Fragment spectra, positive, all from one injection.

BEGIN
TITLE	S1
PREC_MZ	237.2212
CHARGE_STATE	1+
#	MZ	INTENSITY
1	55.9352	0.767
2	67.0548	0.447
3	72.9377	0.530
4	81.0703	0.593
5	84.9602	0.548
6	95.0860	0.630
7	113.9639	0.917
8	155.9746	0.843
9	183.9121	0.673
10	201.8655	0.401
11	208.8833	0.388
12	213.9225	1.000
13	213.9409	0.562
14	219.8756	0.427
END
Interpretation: C16H29O+; most likely C16H28O as [M+H]+. No structure assigned. Some main peaks are unassigned, so the spectrum may be mixed. Eluted at 6.7 min.

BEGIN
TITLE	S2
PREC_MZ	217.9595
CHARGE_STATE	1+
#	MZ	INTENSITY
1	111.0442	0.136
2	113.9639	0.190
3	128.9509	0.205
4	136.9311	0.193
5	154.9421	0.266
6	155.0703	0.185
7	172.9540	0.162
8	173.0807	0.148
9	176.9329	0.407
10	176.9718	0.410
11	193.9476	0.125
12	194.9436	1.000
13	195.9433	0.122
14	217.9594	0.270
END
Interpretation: Reads as inorganic or metal-containing ion. Confidence 0.80. Eluted at 6.7 min.

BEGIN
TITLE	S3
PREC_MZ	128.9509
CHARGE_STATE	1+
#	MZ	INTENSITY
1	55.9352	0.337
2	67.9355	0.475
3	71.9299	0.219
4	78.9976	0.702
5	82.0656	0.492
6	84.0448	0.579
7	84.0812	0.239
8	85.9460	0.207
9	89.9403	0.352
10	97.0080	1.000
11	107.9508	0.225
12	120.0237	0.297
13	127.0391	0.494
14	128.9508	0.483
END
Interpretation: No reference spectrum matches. No confident formula. Precursor loses HNCO to 85.9460. Eluted at 6.5 min.

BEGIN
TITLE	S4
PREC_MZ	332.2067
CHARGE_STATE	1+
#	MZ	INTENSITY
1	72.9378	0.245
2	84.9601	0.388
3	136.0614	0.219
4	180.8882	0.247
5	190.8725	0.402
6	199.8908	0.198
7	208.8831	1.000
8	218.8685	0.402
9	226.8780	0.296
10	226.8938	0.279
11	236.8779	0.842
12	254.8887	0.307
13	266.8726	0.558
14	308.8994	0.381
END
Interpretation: Tentative composition C16H30NO6+. This spectrum alone may not be enough to confirm it. Some main peaks are unassigned, so the spectrum may be mixed. Eluted at 6.7 min.

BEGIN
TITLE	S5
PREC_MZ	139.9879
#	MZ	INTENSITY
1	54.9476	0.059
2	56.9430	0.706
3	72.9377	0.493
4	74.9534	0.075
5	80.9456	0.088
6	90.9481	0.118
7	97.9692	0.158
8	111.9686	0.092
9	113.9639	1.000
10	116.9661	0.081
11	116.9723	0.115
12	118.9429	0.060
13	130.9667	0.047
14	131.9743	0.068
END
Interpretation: Reads as inorganic or metal-containing ion. Confidence 0.80. Eluted at 6.6 min.

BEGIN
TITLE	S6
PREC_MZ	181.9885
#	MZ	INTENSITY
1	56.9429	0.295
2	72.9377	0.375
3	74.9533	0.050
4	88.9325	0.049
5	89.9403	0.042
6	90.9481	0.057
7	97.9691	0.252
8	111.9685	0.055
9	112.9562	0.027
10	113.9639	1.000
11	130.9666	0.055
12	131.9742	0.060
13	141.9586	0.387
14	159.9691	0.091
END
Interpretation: Reads as inorganic or metal-containing ion. Confidence 0.80. Eluted at 6.5 min.

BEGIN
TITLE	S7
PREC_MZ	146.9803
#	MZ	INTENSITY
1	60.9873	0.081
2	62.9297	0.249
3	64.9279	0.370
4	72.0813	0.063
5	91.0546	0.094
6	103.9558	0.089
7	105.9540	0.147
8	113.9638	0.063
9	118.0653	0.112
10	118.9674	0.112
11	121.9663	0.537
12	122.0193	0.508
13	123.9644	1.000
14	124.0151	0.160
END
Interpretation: Reads as inorganic or metal-containing ion. This scan alone may not settle the call. Confidence 0.78. Eluted at 6.6 min.

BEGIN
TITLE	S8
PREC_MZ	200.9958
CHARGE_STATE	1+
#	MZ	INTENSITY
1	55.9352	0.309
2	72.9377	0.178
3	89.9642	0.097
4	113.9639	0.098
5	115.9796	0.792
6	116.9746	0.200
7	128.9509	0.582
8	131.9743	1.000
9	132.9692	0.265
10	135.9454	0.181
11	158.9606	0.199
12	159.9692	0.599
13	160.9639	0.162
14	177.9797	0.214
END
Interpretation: Reads as inorganic or metal-containing ion. Confidence 0.80. Eluted at 6.6 min.

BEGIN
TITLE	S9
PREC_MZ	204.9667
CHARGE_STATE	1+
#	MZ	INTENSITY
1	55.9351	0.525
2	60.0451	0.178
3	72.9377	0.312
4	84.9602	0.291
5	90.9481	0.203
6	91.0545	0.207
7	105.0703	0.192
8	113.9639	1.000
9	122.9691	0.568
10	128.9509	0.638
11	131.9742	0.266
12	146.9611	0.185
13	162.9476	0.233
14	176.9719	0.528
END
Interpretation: Reads as inorganic or metal-containing ion. Confidence 0.80. Eluted at 6.6 min.

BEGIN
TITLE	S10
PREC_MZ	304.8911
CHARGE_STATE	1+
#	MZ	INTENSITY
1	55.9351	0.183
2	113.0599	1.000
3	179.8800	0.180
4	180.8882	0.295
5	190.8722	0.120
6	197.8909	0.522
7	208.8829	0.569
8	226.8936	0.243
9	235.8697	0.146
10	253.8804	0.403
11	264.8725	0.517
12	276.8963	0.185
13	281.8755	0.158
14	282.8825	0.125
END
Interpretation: Reads as inorganic or metal-containing ion. Confidence 0.80. Eluted at 6.6 min.

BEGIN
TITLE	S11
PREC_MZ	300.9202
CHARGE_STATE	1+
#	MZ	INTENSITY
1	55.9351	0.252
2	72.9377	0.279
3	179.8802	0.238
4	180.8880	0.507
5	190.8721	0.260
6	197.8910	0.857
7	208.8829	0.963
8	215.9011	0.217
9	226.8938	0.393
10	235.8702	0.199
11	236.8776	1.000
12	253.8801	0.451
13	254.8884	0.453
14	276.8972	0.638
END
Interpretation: Reads as inorganic or metal-containing ion. Confidence 0.80. Eluted at 6.6 min.

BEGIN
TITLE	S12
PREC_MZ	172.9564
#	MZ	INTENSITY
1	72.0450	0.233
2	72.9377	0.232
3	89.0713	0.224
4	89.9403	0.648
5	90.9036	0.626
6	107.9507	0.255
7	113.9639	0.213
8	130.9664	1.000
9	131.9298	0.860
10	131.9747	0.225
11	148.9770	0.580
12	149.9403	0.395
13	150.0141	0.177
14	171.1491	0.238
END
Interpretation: Reads as inorganic or metal-containing ion. Confidence 0.80. Eluted at 6.7 min.

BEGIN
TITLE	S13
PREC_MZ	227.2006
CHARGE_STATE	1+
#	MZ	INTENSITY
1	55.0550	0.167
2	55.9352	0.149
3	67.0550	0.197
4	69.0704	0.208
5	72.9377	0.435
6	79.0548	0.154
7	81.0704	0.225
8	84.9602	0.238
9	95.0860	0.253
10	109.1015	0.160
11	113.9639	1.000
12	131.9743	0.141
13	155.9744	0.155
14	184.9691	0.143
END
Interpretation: C14H27O2+; most likely C14H26O2 as [M+H]+. No structure assigned. Some main peaks are unassigned, so the spectrum may be mixed. Eluted at 6.8 min.

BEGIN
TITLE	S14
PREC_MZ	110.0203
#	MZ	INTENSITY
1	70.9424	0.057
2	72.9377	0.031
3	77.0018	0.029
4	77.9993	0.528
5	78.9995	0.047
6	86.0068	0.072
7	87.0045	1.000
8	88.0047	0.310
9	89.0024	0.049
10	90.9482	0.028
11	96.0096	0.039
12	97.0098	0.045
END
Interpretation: Probably not a sample metabolite as such: magnesium adduct ion, MgC2H4N3O+. This scan alone may not settle the call. Confidence 0.89. Eluted at 6.6 min.

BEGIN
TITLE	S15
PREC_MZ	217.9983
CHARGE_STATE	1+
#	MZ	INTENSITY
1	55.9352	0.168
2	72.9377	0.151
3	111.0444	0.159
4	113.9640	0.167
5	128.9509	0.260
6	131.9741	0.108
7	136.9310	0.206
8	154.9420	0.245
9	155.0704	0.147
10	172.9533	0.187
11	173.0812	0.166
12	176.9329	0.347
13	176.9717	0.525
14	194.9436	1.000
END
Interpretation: Reads as inorganic or metal-containing ion. Confidence 0.80. Eluted at 6.6 min.

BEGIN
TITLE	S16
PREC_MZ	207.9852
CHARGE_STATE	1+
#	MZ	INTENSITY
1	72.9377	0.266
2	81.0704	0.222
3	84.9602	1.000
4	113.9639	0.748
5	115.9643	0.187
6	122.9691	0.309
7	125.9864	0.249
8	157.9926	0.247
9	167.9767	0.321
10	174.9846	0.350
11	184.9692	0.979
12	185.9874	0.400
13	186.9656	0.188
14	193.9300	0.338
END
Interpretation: Reads as inorganic or metal-containing ion. Confidence 0.80. Eluted at 6.6 min.

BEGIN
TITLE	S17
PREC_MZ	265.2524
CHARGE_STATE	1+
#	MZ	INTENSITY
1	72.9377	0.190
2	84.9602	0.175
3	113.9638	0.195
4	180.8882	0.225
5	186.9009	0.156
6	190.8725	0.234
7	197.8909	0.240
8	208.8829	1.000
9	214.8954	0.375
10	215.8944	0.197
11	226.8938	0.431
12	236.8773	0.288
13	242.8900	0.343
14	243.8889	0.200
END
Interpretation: Composition C18H33O+; not identified further. This scan alone may not settle the call. Some main peaks are unassigned, so the spectrum may be mixed. Eluted at 6.6 min.

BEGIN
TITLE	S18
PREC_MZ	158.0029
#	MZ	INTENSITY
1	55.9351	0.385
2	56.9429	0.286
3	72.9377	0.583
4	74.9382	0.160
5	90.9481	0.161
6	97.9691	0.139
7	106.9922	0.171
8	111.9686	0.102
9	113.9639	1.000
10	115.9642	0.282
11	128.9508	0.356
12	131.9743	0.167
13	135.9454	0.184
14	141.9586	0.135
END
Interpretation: Reads as inorganic or metal-containing ion. Confidence 0.80. Eluted at 6.8 min.

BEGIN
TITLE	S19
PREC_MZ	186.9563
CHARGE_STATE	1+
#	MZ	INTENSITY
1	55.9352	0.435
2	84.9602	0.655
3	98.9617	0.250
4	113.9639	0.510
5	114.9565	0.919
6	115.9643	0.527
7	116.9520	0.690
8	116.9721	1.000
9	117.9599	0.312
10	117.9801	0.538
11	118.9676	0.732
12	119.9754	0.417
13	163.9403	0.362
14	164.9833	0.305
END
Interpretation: Reads as inorganic or metal-containing ion. Confidence 0.80. Eluted at 6.7 min.

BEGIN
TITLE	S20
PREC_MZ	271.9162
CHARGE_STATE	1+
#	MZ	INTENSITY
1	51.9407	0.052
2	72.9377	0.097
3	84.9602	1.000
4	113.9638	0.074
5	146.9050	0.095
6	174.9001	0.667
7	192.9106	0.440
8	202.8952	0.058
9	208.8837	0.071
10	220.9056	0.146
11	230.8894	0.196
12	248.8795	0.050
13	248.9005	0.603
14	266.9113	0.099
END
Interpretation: Reads as inorganic or metal-containing ion. Confidence 0.80. Eluted at 6.6 min.

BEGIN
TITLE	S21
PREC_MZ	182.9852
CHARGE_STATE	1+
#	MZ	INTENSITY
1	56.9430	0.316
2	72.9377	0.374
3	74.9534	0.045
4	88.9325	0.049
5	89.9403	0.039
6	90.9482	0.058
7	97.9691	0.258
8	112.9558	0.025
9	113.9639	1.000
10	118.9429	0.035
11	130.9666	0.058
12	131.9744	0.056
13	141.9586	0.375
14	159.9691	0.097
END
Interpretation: Reads as inorganic or metal-containing ion. Confidence 0.80. Eluted at 6.7 min.

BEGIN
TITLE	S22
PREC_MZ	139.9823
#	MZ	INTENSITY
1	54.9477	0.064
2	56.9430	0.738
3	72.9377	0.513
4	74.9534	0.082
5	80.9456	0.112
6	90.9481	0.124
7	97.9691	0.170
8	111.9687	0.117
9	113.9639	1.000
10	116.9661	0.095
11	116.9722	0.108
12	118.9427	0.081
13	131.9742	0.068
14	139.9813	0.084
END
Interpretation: Reads as inorganic or metal-containing ion. Confidence 0.80. Eluted at 6.6 min.

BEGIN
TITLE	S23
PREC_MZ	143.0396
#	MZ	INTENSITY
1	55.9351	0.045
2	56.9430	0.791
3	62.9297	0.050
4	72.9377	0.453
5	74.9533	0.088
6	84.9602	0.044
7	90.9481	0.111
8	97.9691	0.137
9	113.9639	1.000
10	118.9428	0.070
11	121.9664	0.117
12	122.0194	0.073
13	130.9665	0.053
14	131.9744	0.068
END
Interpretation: Reads as inorganic or metal-containing ion. This scan alone may not settle the call. Confidence 0.78. Eluted at 6.6 min.

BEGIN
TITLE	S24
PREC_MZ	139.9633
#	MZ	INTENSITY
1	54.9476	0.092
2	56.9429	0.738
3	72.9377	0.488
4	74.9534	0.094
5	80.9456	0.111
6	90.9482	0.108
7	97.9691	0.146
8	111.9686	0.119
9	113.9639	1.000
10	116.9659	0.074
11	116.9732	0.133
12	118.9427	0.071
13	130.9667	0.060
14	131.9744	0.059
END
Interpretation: Reads as inorganic or metal-containing ion. Confidence 0.80. Eluted at 6.6 min.

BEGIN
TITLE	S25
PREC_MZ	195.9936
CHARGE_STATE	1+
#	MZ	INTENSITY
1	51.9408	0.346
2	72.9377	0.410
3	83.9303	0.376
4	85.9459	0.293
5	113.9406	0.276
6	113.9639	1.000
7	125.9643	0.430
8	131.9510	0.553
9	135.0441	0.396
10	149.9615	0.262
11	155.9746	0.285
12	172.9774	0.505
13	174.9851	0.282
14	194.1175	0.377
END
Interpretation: Reads as inorganic or metal-containing ion. Confidence 0.80. Eluted at 6.7 min.

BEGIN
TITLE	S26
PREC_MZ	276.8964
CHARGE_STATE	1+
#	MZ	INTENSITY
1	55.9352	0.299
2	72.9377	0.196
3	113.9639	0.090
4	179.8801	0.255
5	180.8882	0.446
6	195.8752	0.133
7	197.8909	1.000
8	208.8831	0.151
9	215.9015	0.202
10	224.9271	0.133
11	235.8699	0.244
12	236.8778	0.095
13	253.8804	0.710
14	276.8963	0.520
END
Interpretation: Reads as inorganic or metal-containing ion. Confidence 0.80. Eluted at 6.7 min.

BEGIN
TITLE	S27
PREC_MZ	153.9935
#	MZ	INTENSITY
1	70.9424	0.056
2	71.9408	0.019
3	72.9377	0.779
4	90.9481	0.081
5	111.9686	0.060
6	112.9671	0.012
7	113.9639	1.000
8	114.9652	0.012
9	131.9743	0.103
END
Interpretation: Reads as inorganic or metal-containing ion. Confidence 0.80. Eluted at 6.5 min.

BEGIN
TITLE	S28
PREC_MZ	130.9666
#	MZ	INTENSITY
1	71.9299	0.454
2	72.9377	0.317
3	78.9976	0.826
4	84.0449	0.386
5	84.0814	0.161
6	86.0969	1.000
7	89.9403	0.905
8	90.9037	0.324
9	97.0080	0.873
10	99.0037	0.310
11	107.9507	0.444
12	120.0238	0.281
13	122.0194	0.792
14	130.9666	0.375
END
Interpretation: Probably not a sample metabolite as such: iron adduct ion, FeC2H5NO2+. This scan alone may not settle the call. Confidence 0.95. Eluted at 6.7 min.

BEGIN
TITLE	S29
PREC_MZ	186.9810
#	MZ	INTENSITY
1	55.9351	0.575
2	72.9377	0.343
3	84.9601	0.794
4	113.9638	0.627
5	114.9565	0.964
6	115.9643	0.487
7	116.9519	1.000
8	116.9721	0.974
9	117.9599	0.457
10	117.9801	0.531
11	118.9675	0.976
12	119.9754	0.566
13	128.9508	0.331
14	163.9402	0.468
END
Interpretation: Reads as inorganic or metal-containing ion. Confidence 0.80. Eluted at 6.6 min.

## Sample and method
Source: Mus musculus
MS platform: Q Exactive
Extract: methanol-water (1:1)
Method: C8 column, positive mode, Q Exactive
Latitude and longitude as deposited: 35.19 N, 97.44 W
Material: heart slices
Dataset: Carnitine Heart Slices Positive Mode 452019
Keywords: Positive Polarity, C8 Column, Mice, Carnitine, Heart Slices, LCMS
